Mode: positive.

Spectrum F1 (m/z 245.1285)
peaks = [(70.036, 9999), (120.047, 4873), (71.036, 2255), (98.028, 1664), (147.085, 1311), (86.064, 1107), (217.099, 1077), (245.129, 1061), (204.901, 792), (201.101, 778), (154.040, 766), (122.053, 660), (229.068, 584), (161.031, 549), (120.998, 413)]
Ion formula probably C14H17N2O2+. This scan alone may not settle the call. RT = 1.3 min

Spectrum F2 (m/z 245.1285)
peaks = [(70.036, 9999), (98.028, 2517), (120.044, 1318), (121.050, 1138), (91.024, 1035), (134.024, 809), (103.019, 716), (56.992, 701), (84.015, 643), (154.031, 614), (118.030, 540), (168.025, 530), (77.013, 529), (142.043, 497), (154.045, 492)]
Ion formula probably C14H17N2O2+. This scan alone may not settle the call. Some main peaks are unassigned, so the spectrum may be mixed. RT = 1.3 min

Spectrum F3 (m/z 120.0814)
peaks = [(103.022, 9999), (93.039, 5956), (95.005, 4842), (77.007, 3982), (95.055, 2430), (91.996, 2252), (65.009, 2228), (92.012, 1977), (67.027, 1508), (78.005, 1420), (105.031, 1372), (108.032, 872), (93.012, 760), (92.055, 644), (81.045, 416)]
Ion formula probably C8H10N+. This scan alone may not settle the call. RT = 1.3 min

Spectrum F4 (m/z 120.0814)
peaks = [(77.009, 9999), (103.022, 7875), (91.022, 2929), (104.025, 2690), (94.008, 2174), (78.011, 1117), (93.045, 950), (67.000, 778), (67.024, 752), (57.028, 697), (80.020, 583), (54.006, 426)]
Ion formula probably C8H10N+. Some main peaks are unassigned, so the spectrum may be mixed. RT = 1.3 min

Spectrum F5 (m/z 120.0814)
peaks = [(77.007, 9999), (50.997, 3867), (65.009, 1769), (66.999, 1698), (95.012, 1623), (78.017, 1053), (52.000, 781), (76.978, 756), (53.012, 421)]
Ion formula probably C8H10N+. This scan alone may not settle the call. Some main peaks are unassigned, so the spectrum may be mixed. RT = 1.3 min

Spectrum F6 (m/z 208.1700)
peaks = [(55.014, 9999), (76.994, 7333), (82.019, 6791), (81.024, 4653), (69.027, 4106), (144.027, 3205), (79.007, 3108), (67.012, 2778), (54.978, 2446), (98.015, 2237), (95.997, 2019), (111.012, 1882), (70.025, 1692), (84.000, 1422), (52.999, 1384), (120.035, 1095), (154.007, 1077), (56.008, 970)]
Ion formula probably C13H22NO+. This scan alone may not settle the call. Some main peaks are unassigned, so the spectrum may be mixed. RT = 1.4 min

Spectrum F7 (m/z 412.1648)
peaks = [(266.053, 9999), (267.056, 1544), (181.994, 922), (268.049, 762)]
Tentative formulas, best first: C20H27KN3O4+, score 0.73. Top candidate: [M+K]+ of C20H27N3O4. If C20H27KN3O4+: fragments: 266.053 C9H13KN3O4+, 181.994 C4H5KN3O3+. RT = 1.4 min

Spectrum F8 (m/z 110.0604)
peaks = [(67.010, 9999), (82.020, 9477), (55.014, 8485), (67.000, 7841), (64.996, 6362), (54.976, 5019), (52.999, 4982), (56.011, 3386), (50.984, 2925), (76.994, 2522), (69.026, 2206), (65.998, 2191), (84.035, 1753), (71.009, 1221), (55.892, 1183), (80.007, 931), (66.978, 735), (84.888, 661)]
Ion formula probably C6H8NO+. This scan alone may not settle the call. Some main peaks are unassigned, so the spectrum may be mixed. RT = 1.4 min

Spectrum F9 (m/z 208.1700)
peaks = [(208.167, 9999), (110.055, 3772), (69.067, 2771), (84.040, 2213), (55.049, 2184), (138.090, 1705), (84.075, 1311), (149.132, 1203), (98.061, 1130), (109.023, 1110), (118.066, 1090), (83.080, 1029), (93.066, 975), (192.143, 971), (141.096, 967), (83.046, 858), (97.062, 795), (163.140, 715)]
Ion formula probably C13H22NO+. This scan alone may not settle the call. Some main peaks are unassigned, so the spectrum may be mixed. RT = 1.4 min

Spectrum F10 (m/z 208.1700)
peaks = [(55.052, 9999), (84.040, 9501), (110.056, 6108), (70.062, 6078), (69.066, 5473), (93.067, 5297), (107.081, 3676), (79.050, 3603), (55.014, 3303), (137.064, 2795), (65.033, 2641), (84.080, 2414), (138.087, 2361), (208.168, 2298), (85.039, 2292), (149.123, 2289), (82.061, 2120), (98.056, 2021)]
Ion formula probably C13H22NO+. This scan alone may not settle the call. Some main peaks are unassigned, so the spectrum may be mixed. RT = 1.4 min

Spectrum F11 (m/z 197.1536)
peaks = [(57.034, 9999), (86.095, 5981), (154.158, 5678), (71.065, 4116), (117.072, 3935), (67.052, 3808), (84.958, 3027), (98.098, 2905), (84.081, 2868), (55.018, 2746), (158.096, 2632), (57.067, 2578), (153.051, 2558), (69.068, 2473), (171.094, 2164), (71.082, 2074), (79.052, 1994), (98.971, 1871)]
Small ions: 69.068 C5H9+, 57.034 C3H5O+, 55.018 C3H3O+. RT = 1.4 min

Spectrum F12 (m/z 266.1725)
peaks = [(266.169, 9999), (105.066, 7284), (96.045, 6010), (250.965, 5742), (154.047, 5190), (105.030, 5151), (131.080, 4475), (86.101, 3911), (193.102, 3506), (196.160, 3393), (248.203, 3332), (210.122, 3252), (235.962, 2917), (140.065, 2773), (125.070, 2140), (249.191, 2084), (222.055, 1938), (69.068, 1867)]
Small ions: 69.068 C5H9+. RT = 1.4 min

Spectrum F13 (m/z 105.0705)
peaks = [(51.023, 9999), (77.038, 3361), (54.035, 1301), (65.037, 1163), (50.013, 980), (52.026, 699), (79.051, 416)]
Composition C8H9+; not identified further. This scan alone may not settle the call. (p = 0.97). RT = 1.5 min.
Fragment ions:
  m/z 51.023 C4H3+ (loss of C4H6)
  m/z 65.037 C5H5+ (loss of C3H4)
  m/z 77.038 C6H5+ (loss of C2H4)

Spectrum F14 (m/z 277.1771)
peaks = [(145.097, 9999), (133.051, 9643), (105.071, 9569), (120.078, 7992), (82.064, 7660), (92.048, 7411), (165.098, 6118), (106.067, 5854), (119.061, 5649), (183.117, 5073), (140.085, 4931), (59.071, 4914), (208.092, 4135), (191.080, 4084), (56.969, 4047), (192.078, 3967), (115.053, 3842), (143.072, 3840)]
No annotation. RT = 1.5 min

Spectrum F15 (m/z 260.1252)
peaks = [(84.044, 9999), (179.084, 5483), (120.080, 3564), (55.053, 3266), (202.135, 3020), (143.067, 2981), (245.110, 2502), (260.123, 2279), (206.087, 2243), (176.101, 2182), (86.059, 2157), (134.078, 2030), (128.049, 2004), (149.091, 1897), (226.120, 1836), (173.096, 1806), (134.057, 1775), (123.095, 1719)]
Small ions: 86.059 C4H8NO+, 55.053 C4H7+. RT = 1.5 min

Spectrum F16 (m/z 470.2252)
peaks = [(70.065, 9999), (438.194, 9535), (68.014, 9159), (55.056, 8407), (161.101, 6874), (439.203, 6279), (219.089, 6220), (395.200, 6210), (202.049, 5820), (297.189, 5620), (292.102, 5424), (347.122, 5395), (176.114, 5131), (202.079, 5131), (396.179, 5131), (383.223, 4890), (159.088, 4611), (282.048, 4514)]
Small ions: 70.065 C4H8N+, 68.014 C3H2NO+. Commonly read as 70.065 (proline immonium), though other structures fit. RT = 1.6 min

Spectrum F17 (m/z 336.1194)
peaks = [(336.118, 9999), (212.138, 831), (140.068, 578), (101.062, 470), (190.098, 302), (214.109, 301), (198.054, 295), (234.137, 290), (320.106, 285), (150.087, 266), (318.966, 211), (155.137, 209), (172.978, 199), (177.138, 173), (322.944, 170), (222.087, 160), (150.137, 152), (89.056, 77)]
Composition C18H19NNaO4+; not identified further. This ion alone may not settle the call. RT = 1.6 min

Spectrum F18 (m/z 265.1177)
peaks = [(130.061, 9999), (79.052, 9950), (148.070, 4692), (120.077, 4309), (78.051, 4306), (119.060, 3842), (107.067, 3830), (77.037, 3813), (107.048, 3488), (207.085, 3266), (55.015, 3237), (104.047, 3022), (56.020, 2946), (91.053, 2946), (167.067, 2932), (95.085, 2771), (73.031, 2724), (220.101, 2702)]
Ion formula probably C13H17N2O4+. This scan alone may not settle the call. Some main peaks are unassigned, so the spectrum may be mixed. RT = 1.6 min

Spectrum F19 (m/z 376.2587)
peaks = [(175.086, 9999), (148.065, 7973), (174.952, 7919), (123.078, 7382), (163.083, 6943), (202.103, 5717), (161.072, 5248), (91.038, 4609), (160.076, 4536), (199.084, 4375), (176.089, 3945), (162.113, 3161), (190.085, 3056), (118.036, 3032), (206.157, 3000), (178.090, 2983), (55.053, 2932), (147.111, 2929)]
Small ions: 147.111 C6H15N2O2+, 91.038 C3H7O3+, 55.053 C4H7+. RT = 1.7 min

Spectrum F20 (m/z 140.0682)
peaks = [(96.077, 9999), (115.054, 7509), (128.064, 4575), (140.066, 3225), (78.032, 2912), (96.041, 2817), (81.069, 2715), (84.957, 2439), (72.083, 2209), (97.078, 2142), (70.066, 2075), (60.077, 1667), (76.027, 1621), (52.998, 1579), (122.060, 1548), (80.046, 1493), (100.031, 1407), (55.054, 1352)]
Ion formula probably C5H11NNaO2+. This scan alone may not settle the call. RT = 1.7 min

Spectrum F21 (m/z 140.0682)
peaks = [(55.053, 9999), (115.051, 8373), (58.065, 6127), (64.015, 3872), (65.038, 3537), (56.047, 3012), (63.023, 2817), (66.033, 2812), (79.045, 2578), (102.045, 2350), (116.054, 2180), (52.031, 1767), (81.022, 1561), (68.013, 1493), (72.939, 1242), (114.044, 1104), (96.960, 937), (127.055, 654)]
Ion formula probably C5H11NNaO2+. This ion alone may not settle the call. (p = 0.79). RT = 1.7 min.
Fragment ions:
  m/z 55.053 C4H7+ (loss of CH4NNaO2)
  m/z 58.065 C3H8N+ (loss of C2H3NaO2)
  m/z 63.023 C5H3+ (loss of H8NNaO2)
  m/z 64.015 C2H3NNa+ (loss of C3H8O2)
  m/z 65.038 C5H5+ (loss of H6NNaO2)

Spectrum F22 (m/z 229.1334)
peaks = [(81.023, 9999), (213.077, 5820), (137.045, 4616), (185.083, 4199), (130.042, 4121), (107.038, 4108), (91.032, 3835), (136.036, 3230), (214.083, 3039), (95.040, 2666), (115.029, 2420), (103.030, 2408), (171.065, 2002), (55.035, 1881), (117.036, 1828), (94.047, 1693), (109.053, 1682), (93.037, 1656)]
Composition C14H17N2O+; not identified further. This scan alone may not settle the call. Some main peaks are unassigned, so the spectrum may be mixed. RT = 1.8 min

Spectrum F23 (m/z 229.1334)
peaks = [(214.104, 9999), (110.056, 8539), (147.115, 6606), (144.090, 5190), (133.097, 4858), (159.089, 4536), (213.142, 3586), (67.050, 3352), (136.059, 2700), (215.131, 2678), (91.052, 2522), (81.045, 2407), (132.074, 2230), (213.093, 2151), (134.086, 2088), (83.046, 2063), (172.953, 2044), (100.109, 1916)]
Unassigned. RT = 1.8 min

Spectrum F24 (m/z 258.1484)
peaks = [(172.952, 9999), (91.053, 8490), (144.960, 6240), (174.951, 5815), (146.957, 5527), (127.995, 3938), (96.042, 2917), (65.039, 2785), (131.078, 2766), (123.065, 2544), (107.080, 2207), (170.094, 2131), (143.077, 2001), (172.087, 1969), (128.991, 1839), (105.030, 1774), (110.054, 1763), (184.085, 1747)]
Small ions: 107.080 C3H11N2O2+, 65.039 C5H5+. RT = 1.8 min

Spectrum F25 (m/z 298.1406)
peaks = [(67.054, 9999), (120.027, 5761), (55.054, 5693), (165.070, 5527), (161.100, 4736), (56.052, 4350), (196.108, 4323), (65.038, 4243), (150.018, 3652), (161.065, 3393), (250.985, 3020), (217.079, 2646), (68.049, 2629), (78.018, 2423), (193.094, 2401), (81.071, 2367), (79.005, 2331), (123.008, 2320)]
Small ions: 81.071 C6H9+, 55.054 C4H7+. RT = 1.8 min

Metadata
Organism or sample type: Antarctic bacteria
Instrument: Agilent QTOF
Treatment: sodium nitroprusside (SNP)
Medium: CGA
Title: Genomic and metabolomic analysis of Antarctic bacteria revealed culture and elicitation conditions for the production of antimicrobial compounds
